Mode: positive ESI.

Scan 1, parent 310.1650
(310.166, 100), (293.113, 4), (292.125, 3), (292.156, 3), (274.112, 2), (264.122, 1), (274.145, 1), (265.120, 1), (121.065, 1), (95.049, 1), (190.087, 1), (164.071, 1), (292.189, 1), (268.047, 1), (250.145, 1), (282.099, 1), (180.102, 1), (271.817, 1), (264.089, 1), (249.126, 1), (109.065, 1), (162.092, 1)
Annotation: The ion is C16H24NO5+. This ion alone may not settle the call. Elutes at 96 s.

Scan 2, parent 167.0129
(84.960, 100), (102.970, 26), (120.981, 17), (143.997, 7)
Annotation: Reads as inorganic or metal-containing ion. Elutes at 101 s.

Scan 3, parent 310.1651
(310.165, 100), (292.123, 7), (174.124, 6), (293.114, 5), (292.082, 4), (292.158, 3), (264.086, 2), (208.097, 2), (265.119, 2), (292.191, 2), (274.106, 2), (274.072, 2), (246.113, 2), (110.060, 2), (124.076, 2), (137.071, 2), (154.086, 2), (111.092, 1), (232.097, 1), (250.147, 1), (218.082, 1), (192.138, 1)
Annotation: The ion is C16H24NO5+. This ion alone may not settle the call. Elutes at 117 s.

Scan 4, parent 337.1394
(337.140, 100) <precursor>, (319.129, 31) <C16H19N2O5+ (loss of H2O)>, (319.091, 10), (291.134, 9) <C15H19N2O4+ (loss of CH2O2)>, (301.116, 9), (291.095, 5), (319.166, 5), (275.139, 4) <C15H19N2O3+ (loss of CH2O3)>, (203.107, 4) <C13H15O2+>, (217.086, 4) <C13H13O3+>, (275.102, 3) <C14H15N2O4+ (loss of C2H6O2)>, (273.121, 3) <C12H19NO6+•>, (302.104, 3), (131.086, 3) <C10H11+>, (320.077, 3), (185.095, 3), (157.101, 3) <C12H13+>, (277.117, 3), (205.098, 3) <C11H13N2O2+>, (202.087, 3) <C12H12NO2+>, (309.144, 3) <C15H21N2O5+ (loss of CO)>, (189.091, 3) <C12H13O2+>
Annotation: Ion formula probably C16H21N2O6+. Elutes at 118 s.

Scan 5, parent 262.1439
(262.144, 100) <precursor>, (244.133, 4) <C15H18NO2+ (loss of H2O)>, (216.139, 1) <C14H18NO+ (loss of CH2O2)>, (218.118, 1) <C13H16NO2+ (loss of C2H4O)>, (202.122, 1) <C13H16NO+ (loss of C2H4O2)>, (190.122, 1) <C12H16NO+ (loss of C3H4O2)>, (200.142, 1), (142.050, 1) <C6H8NO3+>, (216.103, 1) <C13H14NO2+ (loss of C2H6O)>, (226.160, 1), (198.127, 1), (211.135, 1), (217.133, 1), (202.086, 1) <C12H12NO2+ (loss of C3H8O)>, (174.092, 1) <C11H12NO+ (loss of C4H8O2)>, (234.111, 1), (188.109, 1), (220.133, 1) <C13H18NO2+ (loss of C2H2O)>, (234.149, 1) <C14H20NO2+ (loss of CO)>, (239.941, 1), (221.116, 1), (203.217, 1)
Annotation: The ion is C15H20NO3+. This scan alone may not settle the call. Elutes at 122 s.

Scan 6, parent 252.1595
(252.160, 100) <precursor>, (234.112, 7), (164.143, 4) <C11H18N+ (loss of C3H4O3)>, (192.101, 3), (234.076, 2), (234.150, 2) <C14H20NO2+ (loss of H2O)>, (206.081, 2), (206.153, 1) <C13H20NO+ (loss of CH2O2)>, (206.118, 1) <C12H16NO2+ (loss of C2H6O)>, (152.070, 1) <C8H10NO2+>, (113.060, 1) <C6H9O2+>, (188.107, 1) <C12H14NO+ (loss of C2H8O2)>, (207.150, 1), (148.075, 1) <C9H10NO+>, (235.108, 1), (207.114, 1), (178.087, 1) <C10H12NO2+ (loss of C4H10O)>, (124.076, 1) <C7H10NO+>, (162.092, 1) <C10H12NO+ (loss of C4H10O2)>, (162.128, 1) <C11H16N+ (loss of C3H6O3)>, (229.060, 1), (216.102, 1)
Annotation: Ion formula probably C14H22NO3+. Elutes at 124 s.

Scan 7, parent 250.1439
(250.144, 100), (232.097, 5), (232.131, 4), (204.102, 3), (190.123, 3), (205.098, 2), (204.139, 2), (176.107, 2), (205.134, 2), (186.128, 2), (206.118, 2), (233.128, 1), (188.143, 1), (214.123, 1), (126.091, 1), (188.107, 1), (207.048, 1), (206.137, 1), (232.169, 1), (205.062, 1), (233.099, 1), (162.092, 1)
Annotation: The ion is C14H20NO3+. Elutes at 127 s.

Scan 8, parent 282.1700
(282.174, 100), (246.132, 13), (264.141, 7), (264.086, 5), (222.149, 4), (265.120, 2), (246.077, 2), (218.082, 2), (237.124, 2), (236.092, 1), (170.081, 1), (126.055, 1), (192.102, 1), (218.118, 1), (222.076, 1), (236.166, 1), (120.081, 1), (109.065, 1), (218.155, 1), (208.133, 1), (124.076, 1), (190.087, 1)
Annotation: Losses from the precursor: C2H4O2 to 222.149. Small ions: 126.055 C6H8NO2+, 124.076 C7H10NO+, 120.081 C8H10N+, 109.065 C7H9O+. No formula scored well. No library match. Elutes at 127 s.

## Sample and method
Source given for the study: environmental samples
MS platform: Q Exactive
Sample: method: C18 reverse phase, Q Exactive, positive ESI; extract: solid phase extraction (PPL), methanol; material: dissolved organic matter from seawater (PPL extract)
Data set: Lab ETNP 2017 and 2018
Keywords: DOM, marine metabolomes
